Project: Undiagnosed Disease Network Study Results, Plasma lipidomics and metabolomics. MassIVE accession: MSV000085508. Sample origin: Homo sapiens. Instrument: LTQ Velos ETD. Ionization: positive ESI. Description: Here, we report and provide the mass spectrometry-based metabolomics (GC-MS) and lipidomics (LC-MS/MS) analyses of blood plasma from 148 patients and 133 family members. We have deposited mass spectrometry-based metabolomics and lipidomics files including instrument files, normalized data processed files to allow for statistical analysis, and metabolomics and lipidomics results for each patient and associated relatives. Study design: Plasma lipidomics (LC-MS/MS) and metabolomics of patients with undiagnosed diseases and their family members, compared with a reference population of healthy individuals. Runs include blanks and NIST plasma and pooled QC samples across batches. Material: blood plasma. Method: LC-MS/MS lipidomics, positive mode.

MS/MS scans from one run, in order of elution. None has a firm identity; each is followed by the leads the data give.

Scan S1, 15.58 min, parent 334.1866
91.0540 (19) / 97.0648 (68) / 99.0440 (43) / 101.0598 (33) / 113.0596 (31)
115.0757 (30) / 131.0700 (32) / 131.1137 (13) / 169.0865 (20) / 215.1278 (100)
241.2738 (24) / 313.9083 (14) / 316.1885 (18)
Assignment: Ion formula probably C15H28NO7+. This scan alone may not settle the call. Estimated probability 0.67.
Peak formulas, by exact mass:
91.0540: C7H7+
97.0648: C6H9O+
99.0440: C5H7O2+
101.0598: C5H9O2+
113.0596: C6H9O2+
115.0757: C6H11O2+
131.0700: C6H11O3+
169.0865: C9H13O3+
215.1278: C11H19O4+

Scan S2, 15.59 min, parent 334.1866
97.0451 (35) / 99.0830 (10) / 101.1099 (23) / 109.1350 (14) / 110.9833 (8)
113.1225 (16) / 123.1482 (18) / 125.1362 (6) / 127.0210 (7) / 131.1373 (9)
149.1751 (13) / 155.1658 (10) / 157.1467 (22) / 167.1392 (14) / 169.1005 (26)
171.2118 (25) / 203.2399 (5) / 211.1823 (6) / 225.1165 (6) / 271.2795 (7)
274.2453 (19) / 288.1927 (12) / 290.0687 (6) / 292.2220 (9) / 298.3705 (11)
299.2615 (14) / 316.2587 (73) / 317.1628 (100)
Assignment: Ion formula probably C15H28NO7+. This scan alone may not settle the call.

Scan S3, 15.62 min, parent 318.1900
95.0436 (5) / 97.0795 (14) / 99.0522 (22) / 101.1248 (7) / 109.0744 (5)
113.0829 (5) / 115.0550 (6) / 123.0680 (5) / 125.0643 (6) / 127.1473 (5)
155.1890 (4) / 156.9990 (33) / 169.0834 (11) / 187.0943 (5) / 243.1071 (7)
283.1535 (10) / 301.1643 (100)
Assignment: Likely formula C15H24O6 ([M+NH4]+, ion C15H28NO6+). This scan alone may not settle the call. Estimated probability 0.87.
Peak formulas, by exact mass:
115.0550: C9H7+
127.1473: C9H19+
283.1535: C15H23O5+
301.1643: C15H25O6+

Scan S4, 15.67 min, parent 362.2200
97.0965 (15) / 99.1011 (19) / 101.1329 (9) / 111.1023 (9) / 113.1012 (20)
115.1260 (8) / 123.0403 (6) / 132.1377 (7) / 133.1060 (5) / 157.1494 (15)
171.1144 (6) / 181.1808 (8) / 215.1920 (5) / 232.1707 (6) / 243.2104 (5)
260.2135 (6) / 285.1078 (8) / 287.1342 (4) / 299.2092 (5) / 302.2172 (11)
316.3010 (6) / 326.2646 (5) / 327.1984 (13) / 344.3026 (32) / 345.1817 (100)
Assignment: By mass alone: 132.1377 C7H18NO+, 101.1329 C7H17+.

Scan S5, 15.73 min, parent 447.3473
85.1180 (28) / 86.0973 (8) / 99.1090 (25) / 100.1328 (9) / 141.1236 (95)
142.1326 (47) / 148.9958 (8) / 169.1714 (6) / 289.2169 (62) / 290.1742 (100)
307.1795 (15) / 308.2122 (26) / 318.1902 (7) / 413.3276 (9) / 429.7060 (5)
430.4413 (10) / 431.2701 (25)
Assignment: Ion formula probably C28H47O4+. Some main peaks are unassigned, so the spectrum may be mixed.

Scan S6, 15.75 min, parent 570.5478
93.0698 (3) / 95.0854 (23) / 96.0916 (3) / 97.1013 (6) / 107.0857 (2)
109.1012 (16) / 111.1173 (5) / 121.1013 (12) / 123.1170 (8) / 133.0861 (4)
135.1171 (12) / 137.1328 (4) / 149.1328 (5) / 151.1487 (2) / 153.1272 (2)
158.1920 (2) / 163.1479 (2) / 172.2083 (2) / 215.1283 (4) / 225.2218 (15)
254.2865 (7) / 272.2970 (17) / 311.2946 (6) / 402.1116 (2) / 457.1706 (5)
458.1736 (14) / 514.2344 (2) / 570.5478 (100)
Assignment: By mass alone: 163.1479 C12H19+, 151.1487 C11H19+, 149.1328 C11H17+, 137.1328 C10H17+, 135.1171 C10H15+, 123.1170 C9H15+, 121.1013 C9H13+, 111.1173 C8H15+, 109.1012 C8H13+, 107.0857 C8H11+, 97.1013 C7H13+, 95.0854 C7H11+, 93.0698 C7H9+.

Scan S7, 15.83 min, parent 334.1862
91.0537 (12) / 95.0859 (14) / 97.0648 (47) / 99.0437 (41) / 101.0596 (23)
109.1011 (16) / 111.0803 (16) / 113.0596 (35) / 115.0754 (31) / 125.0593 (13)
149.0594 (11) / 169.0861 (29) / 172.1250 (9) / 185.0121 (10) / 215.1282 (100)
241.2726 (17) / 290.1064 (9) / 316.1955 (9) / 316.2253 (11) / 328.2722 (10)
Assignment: Tentative formulas, best first: C15H28NO7+, score 0.66. Under C15H28NO7+: main product ions: 215.1282 C11H19O4+, 169.0861 C9H13O3+, 149.0594 C9H9O2+, 125.0593 C7H9O2+, 115.0754 C6H11O2+, 113.0596 C6H9O2+, 111.0803 C7H11O+, 109.1011 C8H13+, 101.0596 C5H9O2+, 99.0437 C5H7O2+, 97.0648 C6H9O+, 95.0859 C7H11+, 91.0537 C7H7+.

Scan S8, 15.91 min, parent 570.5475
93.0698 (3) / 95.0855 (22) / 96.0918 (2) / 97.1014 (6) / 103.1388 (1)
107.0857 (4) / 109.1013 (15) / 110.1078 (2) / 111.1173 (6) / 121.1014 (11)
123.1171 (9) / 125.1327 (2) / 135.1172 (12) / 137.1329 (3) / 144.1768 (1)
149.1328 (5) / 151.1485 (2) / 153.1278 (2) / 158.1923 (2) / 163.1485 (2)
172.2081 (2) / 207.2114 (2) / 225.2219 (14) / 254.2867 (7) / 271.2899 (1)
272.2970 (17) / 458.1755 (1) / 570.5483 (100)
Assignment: By mass alone: 163.1485 C12H19+, 153.1278 C10H17O+, 151.1485 C11H19+, 149.1328 C11H17+, 137.1329 C10H17+, 135.1172 C10H15+, 125.1327 C9H17+, 123.1171 C9H15+, 121.1014 C9H13+, 111.1173 C8H15+, 109.1013 C8H13+, 107.0857 C8H11+, 97.1014 C7H13+, 95.0855 C7H11+, 93.0698 C7H9+.

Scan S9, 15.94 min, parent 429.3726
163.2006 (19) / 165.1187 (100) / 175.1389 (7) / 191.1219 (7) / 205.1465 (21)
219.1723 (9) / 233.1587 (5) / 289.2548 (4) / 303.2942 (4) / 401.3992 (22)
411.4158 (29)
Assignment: Composition C29H49O2+; not identified further. This scan alone may not settle the call. Some main peaks are unassigned, so the spectrum may be mixed.

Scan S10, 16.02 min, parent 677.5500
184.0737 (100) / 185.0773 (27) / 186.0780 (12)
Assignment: Likely inorganic or metal-containing ion. This scan alone may not settle the call. Estimated probability 0.77.

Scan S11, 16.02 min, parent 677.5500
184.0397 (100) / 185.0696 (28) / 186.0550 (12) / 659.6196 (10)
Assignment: Likely inorganic or metal-containing ion. This scan alone may not settle the call. Estimated probability 0.78.

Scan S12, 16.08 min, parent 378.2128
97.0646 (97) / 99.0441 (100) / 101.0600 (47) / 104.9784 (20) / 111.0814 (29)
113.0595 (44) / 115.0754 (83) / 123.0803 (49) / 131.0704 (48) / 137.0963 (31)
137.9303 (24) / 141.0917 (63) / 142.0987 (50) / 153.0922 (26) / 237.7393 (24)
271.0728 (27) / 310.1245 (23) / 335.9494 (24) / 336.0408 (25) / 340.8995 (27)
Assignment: Ion formula probably C17H32NO8+. The call may need more than this one scan. Estimated probability 0.54.
Peak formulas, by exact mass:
97.0646: C6H9O+
99.0441: C5H7O2+
101.0600: C5H9O2+
111.0814: C7H11O+
113.0595: C6H9O2+
115.0754: C6H11O2+
123.0803: C8H11O+
131.0704: C6H11O3+
137.0963: C9H13O+
141.0917: C8H13O2+

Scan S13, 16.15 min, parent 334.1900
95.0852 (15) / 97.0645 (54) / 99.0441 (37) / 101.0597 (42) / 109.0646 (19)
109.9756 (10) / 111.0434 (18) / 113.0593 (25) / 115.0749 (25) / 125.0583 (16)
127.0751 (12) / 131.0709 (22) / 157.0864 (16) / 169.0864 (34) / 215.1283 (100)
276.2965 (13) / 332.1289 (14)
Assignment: By mass alone: 157.0864 C8H13O3+, 131.0709 C6H11O3+, 95.0852 C7H11+.

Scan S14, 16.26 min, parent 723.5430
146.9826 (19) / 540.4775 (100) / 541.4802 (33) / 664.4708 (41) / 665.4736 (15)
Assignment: Likely formula C39H77N2O6P ([M+Na]+, ion C39H77N2NaO6P+). This scan alone may not settle the call. Estimated probability 0.86.
Peak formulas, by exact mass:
146.9826: C2H5NaO4P+
664.4708: C36H68NNaO6P+

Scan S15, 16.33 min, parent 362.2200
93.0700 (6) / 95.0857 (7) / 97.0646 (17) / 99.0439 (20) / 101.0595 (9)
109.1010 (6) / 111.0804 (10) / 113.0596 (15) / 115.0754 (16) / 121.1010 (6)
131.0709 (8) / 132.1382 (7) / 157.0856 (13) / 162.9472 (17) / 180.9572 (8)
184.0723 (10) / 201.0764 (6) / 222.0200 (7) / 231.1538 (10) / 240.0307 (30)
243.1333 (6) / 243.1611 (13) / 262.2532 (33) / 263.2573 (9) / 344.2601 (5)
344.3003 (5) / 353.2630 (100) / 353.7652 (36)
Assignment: By mass alone: 132.1382 C7H18NO+, 131.0709 C6H11O3+, 121.1010 C9H13+, 109.1010 C8H13+, 95.0857 C7H11+, 93.0700 C7H9+.

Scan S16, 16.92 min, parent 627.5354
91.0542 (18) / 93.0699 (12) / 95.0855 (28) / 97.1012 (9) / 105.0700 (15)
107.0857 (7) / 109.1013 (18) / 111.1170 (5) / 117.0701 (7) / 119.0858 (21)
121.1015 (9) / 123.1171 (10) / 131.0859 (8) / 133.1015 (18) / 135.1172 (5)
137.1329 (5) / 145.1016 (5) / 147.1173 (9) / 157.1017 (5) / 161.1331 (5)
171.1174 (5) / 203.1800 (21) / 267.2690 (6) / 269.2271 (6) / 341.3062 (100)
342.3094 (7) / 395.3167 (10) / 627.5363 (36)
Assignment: Ion formula probably C41H71O4+.
Peak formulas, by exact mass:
91.0542: C7H7+
93.0699: C7H9+
95.0855: C7H11+
97.1012: C7H13+
105.0700: C8H9+
107.0857: C8H11+
109.1013: C8H13+
111.1170: C8H15+
117.0701: C9H9+
119.0858: C9H11+
121.1015: C9H13+
123.1171: C9H15+
131.0859: C10H11+
133.1015: C10H13+
135.1172: C10H15+
137.1329: C10H17+
145.1016: C11H13+
147.1173: C11H15+
157.1017: C12H13+
161.1331: C12H17+
171.1174: C13H15+
203.1800: C15H23+
267.2690: C18H35O+
269.2271: C20H29+
341.3062: C21H41O3+
395.3167: C24H43O4+
627.5363: precursor

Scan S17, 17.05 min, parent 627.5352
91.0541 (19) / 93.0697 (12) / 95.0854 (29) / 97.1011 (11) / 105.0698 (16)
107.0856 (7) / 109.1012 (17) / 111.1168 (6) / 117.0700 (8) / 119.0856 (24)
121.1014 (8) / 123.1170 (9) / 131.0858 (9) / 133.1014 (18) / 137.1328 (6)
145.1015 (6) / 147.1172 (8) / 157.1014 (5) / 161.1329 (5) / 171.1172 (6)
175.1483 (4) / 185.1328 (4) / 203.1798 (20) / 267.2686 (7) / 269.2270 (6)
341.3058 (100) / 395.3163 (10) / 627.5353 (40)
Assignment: Ion formula probably C41H71O4+.
Peak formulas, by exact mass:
91.0541: C7H7+
93.0697: C7H9+
95.0854: C7H11+
97.1011: C7H13+
105.0698: C8H9+
107.0856: C8H11+
109.1012: C8H13+
111.1168: C8H15+
117.0700: C9H9+
119.0856: C9H11+
121.1014: C9H13+
123.1170: C9H15+
131.0858: C10H11+
133.1014: C10H13+
137.1328: C10H17+
145.1015: C11H13+
147.1172: C11H15+
157.1014: C12H13+
161.1329: C12H17+
171.1172: C13H15+
175.1483: C13H19+
185.1328: C14H17+
203.1798: C15H23+
267.2686: C18H35O+
269.2270: C20H29+
341.3058: C21H41O3+
395.3163: C24H43O4+
627.5353: precursor

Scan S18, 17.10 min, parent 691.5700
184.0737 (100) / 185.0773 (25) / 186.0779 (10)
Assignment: A weak lead: SM 33:0;O2, C38H79N2O6P, [M+H]+. This scan alone may not settle the call. Estimated probability 0.69.
Peak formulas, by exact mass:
184.0737: C5H15NO4P+

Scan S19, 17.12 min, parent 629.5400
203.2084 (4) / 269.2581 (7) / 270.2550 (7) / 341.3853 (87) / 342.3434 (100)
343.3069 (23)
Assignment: Ion formula probably C41H71O4+. What was isolated is the M+2 isotope of that ion.
